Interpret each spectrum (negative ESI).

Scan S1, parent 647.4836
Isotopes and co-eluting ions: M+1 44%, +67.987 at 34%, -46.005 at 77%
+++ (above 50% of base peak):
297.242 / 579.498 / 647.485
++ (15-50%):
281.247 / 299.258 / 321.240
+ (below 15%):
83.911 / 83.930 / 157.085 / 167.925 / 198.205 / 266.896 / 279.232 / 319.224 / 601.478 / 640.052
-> Mass differences fit CH2O2 to 601.478. Ranked ion formulas (unconfirmed): C34H67N2O9- 0.34; C39H67O7- 0.33. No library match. Retention time: 4.1 min. Collision energy 35.

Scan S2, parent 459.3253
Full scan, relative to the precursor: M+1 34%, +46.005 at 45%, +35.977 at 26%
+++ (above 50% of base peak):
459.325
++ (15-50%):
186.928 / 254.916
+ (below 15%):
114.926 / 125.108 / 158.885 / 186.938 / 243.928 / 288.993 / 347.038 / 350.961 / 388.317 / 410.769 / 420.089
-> Best ion formula, uncertain: C32H43O2-. Another ion of the same compound would help confirm this. Retention time: 4.1 min. Collision energy 35.

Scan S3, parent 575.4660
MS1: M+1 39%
+++ (above 50% of base peak):
281.247 [C18H33O2-] / 293.211 [C18H29O3-] / 575.466 [precursor]
++ (15-50%):
279.232 [C18H31O2-] / 295.226 [C18H31O3-]
+ (below 15%):
171.102 [C9H15O3-] / 211.133 [C12H19O3-] / 275.200 [C18H27O2-] / 277.216 / 311.221 [C18H31O4-] / 313.237
-> Best ion formula, uncertain: C36H63O5-. Class: Fatty Acyls. (p = 0.84). Retention time: 4.1 min. Collision energy 35.

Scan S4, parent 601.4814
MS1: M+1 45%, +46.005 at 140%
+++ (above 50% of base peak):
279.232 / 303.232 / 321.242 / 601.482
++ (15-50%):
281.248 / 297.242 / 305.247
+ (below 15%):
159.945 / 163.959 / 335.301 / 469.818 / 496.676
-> Best ion formula, uncertain: C36H66NaO5-. Class: Fatty Acyls. Another ion of the same compound would help confirm this. (p = 0.80). Retention time: 4.1 min. Collision energy 35.

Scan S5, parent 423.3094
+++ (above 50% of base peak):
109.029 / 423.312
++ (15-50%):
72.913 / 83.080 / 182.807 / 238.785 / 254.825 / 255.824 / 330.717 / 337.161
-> Best ion formula, uncertain: C25H43O5-. This scan alone may not settle the call. Some main peaks are unassigned, so the spectrum may be mixed. Retention time: 4.1 min. Collision energy 35.

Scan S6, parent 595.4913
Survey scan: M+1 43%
+++ (above 50% of base peak):
281.247 [C18H33O2-] / 551.466 [C34H63O5-]
++ (15-50%):
253.216 [C16H29O2-] / 269.211 [C16H29O3-] / 297.242 [C18H33O3-]
+ (below 15%):
282.250 / 287.221 [C16H31O4-] / 295.227 / 296.230 / 311.221 / 313.237 [C18H33O4-] / 314.240 / 315.244 / 460.479 / 461.021 / 551.417 / 551.516
-> Best ion formula, uncertain: C36H67O6-. This scan alone may not settle the call. (p = 0.80). Retention time: 4.1 min. Collision energy 35.

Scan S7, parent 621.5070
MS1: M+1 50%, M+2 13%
+++ (above 50% of base peak):
281.247 [C18H33O2-] / 339.252 [C20H35O4-] / 575.465 [C36H63O5-] / 621.508 [precursor]
++ (15-50%):
279.232 [C18H31O2-] / 293.211 [C18H29O3-] / 309.278 [C20H37O2-] / 311.221 [C18H31O4-]
+ (below 15%):
139.112 / 171.102 / 199.133 [C11H19O3-] / 211.133 [C12H19O3-] / 225.149 / 239.164 [C14H23O3-] / 275.200 [C18H27O2-] / 295.226 [C18H31O3-] / 321.242 [C20H33O3-] / 339.229 / 357.263
-> Best ion formula, uncertain: C38H69O6-. (p = 0.79). Retention time: 4.1 min. Collision energy 35.

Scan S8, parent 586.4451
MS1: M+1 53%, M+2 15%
+++ (above 50% of base peak):
304.190 [C18H26NO3-]
+ (below 15%):
208.133 / 260.200 [C17H26NO-] / 281.247 [C18H33O2-] / 286.180 [C18H24NO2-] / 322.201 [C18H28NO4-] / 357.817 / 480.297 / 510.868 / 540.353 / 586.446 [precursor]
-> C36H60NO5-; most likely C36H61NO5 as [M-H]-. No structure assigned. (p = 0.87). Retention time: 4.1 min. Collision energy 35.

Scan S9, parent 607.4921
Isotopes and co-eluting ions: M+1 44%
+++ (above 50% of base peak):
295.263 [C19H35O2-] / 311.221 [C18H31O4-]
++ (15-50%):
293.210 [C18H29O3-] / 607.493 [precursor]
+ (below 15%):
129.098 / 138.924 / 171.102 [C9H15O3-] / 201.113 [C10H17O4-] / 211.133 [C12H19O3-] / 322.229 / 363.792 / 525.973
-> Best ion formula, uncertain: C37H67O6-. (p = 0.54). Retention time: 4.1 min. Collision energy 35.

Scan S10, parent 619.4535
+++ (above 50% of base peak):
279.232 / 281.247 / 573.450 [C34H62NaO5-]
++ (15-50%):
269.211 / 293.211 / 311.221 / 337.237 / 619.453 [precursor]
+ (below 15%):
109.949 / 157.086 [C8H13O3-] / 171.102 [C9H15O3-] / 183.102 / 235.180 / 253.216 [C16H29O2-] / 257.832 / 275.200 / 291.196 / 297.243 / 309.205 / 319.227 / 483.295 / 551.466 / 573.344
-> Best ion formula, uncertain: C35H64NaO7-. Another ion of the same compound would help confirm this. (p = 0.87) The spectrum may be mixed. Retention time: 4.1 min. Collision energy 35.

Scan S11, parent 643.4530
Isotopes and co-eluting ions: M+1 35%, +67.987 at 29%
+++ (above 50% of base peak):
281.247 / 597.448 [C36H62NaO5-] / 643.453 [precursor]
++ (15-50%):
275.201 [C18H27O2-] / 279.231 / 293.211 / 311.295 [C20H39O2-] / 361.238 / 575.465 / 597.370
+ (below 15%):
123.901 / 125.850 / 173.808 / 221.797 / 311.222
-> Best ion formula, uncertain: C37H64NaO7-. Another ion of the same compound would help confirm this. (p = 0.73). Retention time: 4.1 min. Collision energy 35.

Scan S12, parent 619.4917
+++ (above 50% of base peak):
279.232 [C18H31O2-] / 573.450 [C36H61O5-]
++ (15-50%):
281.247 [C18H33O2-] / 293.211 [C18H29O3-] / 311.221 [C18H31O4-]
+ (below 15%):
157.086 / 171.102 [C9H15O3-] / 183.102 [C10H15O3-] / 233.745 / 253.215 [C16H29O2-] / 269.211 [C16H29O3-] / 275.201 [C18H27O2-] / 291.196 / 297.242 / 309.205 [C18H29O4-] / 319.226 / 337.237 [C20H33O4-] / 393.113 / 402.012 / 458.043 / 482.959 / 551.466 [C34H63O5-] / 619.496 [precursor]
-> Best ion formula, uncertain: C38H67O6-. (p = 0.69) The spectrum may be mixed. Retention time: 4.1 min. Collision energy 35.

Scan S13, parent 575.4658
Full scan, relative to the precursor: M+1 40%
+++ (above 50% of base peak):
281.247 [C18H33O2-] / 293.211 [C18H29O3-] / 575.466 [precursor]
+ (below 15%):
171.102 [C9H15O3-] / 211.133 / 275.200 [C18H27O2-] / 277.216 / 279.232 [C18H31O2-] / 295.227 [C18H31O3-] / 311.221 [C18H31O4-]
-> Best ion formula, uncertain: C36H63O5-. Class: Fatty Acyls. (p = 0.84). Retention time: 4.2 min. Collision energy 35.

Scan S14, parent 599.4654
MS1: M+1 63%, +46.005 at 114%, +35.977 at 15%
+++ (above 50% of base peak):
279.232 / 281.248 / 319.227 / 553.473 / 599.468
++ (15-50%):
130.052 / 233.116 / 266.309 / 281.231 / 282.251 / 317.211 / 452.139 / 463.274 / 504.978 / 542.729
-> C36H64NaO5-; most likely C36H66O5 as [M+Na-2H]-. No structure assigned. Another ion of the same compound would help confirm this. (p = 0.83). Retention time: 4.2 min. Collision energy 35.

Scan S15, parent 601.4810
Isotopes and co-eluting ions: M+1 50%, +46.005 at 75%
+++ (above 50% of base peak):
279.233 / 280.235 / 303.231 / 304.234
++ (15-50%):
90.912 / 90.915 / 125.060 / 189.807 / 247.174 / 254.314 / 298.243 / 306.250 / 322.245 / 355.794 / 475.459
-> Best ion formula, uncertain: C38H65O5-. This scan alone may not settle the call. Some main peaks are unassigned, so the spectrum may be mixed. Retention time: 4.2 min. Collision energy 35.

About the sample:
Source: Homo sapiens
Acquired on: Obitrap ID-X Tribrid
Time: 872 days post-mortem
Clinical group: deceased body donor
Method: HILIC, negative ESI, metabolomics
Decomposition stage: Skeletonised
Material: tibial bone
Project: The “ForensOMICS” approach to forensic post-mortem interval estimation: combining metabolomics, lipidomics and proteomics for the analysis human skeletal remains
